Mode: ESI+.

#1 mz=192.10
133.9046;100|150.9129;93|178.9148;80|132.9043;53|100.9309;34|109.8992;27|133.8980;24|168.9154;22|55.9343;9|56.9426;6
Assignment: Reads as inorganic or metal-containing ion. It comes off at 9.1 min.

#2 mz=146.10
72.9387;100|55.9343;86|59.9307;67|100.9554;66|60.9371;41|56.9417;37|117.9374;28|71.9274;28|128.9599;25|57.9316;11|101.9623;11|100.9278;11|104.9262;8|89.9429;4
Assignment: Reads as inorganic or metal-containing ion. It comes off at 9.1 min.

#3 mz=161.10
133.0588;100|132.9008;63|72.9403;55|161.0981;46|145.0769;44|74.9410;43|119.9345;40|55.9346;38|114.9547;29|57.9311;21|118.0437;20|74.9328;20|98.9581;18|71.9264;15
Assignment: Reads as inorganic or metal-containing ion. This scan alone may not settle the call. It comes off at 9.1 min.

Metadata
MS platform: ABI Sciex 5600 TripleTOF
Sample: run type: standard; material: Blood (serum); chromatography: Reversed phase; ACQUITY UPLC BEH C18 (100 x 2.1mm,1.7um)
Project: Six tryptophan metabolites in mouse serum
